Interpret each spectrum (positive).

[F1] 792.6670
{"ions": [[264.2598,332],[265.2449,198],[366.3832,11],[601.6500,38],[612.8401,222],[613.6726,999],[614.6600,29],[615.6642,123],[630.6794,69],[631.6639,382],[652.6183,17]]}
The ion is C48H90NO7+. A better scan would help confirm this. RT 3647 s.

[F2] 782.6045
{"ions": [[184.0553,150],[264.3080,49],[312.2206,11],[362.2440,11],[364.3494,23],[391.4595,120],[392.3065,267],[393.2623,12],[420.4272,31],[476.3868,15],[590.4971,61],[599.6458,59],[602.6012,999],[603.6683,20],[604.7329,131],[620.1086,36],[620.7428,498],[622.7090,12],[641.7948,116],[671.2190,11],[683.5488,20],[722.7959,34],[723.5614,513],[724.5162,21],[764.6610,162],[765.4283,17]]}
Best ion formula, uncertain: C45H85NO7P+. A better scan would help confirm this. RT 3674 s.

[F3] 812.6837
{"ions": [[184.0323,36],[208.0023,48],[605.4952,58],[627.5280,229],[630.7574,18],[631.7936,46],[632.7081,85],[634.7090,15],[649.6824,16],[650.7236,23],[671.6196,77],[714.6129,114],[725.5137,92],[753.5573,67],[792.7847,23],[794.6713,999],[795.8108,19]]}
Best ion formula, uncertain: C48H92NO8+. What was isolated is the M+2 isotope of that ion. RT 3648 s.

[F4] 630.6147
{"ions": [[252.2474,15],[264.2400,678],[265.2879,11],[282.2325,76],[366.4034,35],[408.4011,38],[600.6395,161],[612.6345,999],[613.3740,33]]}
The ion is C42H80NO2+. A better scan would help confirm this. Much of the strong signal is not assigned to this ion. RT 3648 s.

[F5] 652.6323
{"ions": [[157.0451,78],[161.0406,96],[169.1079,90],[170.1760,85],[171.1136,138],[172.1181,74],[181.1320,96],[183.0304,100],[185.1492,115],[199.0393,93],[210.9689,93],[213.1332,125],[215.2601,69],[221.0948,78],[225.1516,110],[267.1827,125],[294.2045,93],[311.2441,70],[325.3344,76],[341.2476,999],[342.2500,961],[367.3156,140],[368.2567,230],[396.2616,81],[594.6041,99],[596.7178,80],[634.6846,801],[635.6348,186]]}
Low-mass fragments fit 172.1181 C6H14N5O+, 169.1079 C7H13N4O+. RT 3673 s.

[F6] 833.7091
{"ions": [[104.1068,10],[124.9995,37],[184.0729,999,"C5H15NO4P+"],[185.0765,105]]}
C47H98N2O7P+; most likely C47H97N2O7P as [M+H]+. No structure assigned. RT 3673 s.

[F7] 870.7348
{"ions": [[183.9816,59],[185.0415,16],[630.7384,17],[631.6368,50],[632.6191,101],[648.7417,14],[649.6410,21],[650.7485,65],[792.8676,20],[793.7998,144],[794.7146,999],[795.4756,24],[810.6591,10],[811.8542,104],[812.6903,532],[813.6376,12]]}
Best ion formula, uncertain: C51H100NO9+. A better scan would help confirm this. RT 3654 s.

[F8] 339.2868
{"ions": [[93.0697,36,"C7H9+"],[95.0854,154,"C7H11+"],[97.0646,25,"C6H9O+"],[97.1010,117,"C7H13+"],[99.0801,8,"C6H11O+"],[107.0853,44,"C8H11+"],[109.1009,109,"C8H13+"],[111.0803,21,"C7H11O+"],[111.1166,52,"C8H15+"],[121.1009,134,"C9H13+"],[123.1165,43,"C9H15+"],[125.0958,21,"C8H13O+"],[125.1319,9,"C9H17+"],[135.1165,129,"C10H15+"],[137.1319,19,"C10H17+"],[139.1113,26,"C9H15O+"],[149.1321,70,"C11H17+"],[151.1477,19,"C11H19+"],[153.1269,18,"C10H17O+"],[163.1475,31,"C12H19+"],[165.1633,21,"C12H21+"],[167.1423,10,"C11H19O+"],[177.1634,18,"C13H21+"],[191.1788,11,"C14H23+"],[205.1946,7,"C15H25+"],[247.2412,57,"C18H31+"],[265.2518,83,"C18H33O+"],[339.2885,999,"precursor"]]}
C21H39O3+; most likely C21H40O4 as [M+H-H2O]+. No structure assigned. RT 3662 s.

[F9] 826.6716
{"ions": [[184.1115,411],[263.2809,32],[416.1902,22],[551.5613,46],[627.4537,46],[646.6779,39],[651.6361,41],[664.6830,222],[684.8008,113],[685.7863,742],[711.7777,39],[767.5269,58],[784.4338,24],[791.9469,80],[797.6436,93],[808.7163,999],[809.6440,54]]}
Best ion formula, uncertain: C48H92NO9+. A better scan would help confirm this. RT 3660 s.

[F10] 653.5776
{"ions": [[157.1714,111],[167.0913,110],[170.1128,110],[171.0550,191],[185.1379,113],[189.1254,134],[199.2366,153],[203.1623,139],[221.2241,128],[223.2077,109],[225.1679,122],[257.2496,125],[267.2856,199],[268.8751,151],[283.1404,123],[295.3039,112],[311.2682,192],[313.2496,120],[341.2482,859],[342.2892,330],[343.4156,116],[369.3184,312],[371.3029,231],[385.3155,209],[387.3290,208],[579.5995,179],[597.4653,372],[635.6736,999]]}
Best ion formula, uncertain: C42H78NaO3+. Another ion of the same compound would help confirm this. RT 3664 s.

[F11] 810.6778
{"ions": [[183.9733,120],[391.3392,11],[627.5968,15],[628.6475,19],[629.7733,33],[630.6216,208],[632.8649,16],[647.5394,12],[648.7563,123],[669.7379,34],[751.6578,69],[792.6715,999,"C48H90NO7+"],[793.6234,17]]}
Best ion formula, uncertain: C48H92NO8+. A better scan would help confirm this. RT 3672 s.

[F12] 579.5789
{"ions": [[93.0697,11],[95.0854,106,"C7H11+"],[96.0887,30],[97.1010,44,"C7H13+"],[98.1043,13],[107.0854,11],[109.1009,74,"C8H13+"],[110.1043,20],[111.1165,14],[121.1009,31],[122.1043,11],[123.1165,30],[124.1199,13],[135.1165,26],[137.1321,14],[149.1319,13],[239.2366,13],[240.2400,12],[265.2517,17],[266.2553,16],[282.2785,20],[295.3103,249,"C19H39N2+"],[296.2941,999,"C19H38NO+"],[309.3256,243,"C20H41N2+"],[310.3098,998,"C20H40NO+"],[313.3206,340,"C19H41N2O+"],[324.3249,20],[327.3362,355,"C20H43N2O+"]]}
Likely N-[2-(heptadecanoylamino)ethyl]octadecanamide, CCCCCCCCCCCCCCCCCC(=O)NCCNC(=O)CCCCCCCCCCCCCCCC or a close isomer (C37H74N2O2, [M+H]+). Class: Fatty Acyls. RT 3654 s.
Structure candidates for C37H74N2O2 [M+H]+, most likely first: N-[2-(heptadecanoylamino)ethyl]octadecanamide, CCCCCCCCCCCCCCCCCC(=O)NCCNC(=O)CCCCCCCCCCCCCCCC 74% | not listed 26%

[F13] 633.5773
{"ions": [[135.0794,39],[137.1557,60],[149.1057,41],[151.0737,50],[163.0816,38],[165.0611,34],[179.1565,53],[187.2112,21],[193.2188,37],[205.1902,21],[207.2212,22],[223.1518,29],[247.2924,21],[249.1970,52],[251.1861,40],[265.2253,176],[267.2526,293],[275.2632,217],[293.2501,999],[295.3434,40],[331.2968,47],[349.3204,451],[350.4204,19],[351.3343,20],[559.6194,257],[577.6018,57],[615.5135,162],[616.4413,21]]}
Best ion formula, uncertain: C41H77O4+. A better scan would help confirm this. RT 3640 s.

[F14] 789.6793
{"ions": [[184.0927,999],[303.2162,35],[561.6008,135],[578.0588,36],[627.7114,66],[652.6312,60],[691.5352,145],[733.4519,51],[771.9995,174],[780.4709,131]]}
The ion is C45H94N2O6P+. A better scan would help confirm this. RT 3667 s.

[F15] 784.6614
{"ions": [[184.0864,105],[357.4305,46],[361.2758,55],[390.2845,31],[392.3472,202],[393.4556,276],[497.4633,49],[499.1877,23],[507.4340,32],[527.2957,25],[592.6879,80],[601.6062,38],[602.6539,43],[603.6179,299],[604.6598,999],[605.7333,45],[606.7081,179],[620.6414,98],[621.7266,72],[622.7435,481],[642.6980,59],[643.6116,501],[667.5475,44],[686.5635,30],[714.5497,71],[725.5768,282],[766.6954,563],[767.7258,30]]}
The ion is C46H90NO8+. A better scan would help confirm this. RT 3651 s.

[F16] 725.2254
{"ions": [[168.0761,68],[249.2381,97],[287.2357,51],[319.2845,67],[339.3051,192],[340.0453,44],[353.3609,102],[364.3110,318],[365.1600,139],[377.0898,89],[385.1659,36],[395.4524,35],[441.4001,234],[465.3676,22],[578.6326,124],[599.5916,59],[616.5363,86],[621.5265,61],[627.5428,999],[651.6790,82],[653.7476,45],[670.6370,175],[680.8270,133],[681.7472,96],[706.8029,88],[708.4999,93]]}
Best ion formula, uncertain: C33H41O18+. A better scan would help confirm this. Much of the strong signal is not assigned to this ion. RT 3666 s.

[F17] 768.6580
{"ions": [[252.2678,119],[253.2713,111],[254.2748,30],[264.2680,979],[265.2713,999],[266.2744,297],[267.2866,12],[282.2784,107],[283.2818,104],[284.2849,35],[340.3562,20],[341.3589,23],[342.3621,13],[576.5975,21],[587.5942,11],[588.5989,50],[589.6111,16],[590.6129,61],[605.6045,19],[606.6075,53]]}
Best ion formula, uncertain: C46H88NO7+. What was isolated is the M+2 isotope of that ion. RT 3661 s.

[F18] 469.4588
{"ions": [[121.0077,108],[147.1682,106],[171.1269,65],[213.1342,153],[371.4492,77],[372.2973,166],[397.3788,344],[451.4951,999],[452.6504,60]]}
Best ion formula, uncertain: C30H61O3+. A better scan would help confirm this. RT 3655 s.

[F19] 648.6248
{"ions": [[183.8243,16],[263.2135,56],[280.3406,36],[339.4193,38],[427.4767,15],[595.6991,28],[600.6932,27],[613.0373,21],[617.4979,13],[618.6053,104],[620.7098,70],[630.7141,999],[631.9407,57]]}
Likely inorganic or metal-containing ion. RT 3653 s.

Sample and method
Sample origin: Mus musculus
Mass spectrometer: LTQ Orbitrap Velos
Extract: MPLEx chloroform/methanol, lipid phase
Strain: C57BL/6J
Treatment: mock (PBS)
Time: 2 days
Material: brain cortex
Method: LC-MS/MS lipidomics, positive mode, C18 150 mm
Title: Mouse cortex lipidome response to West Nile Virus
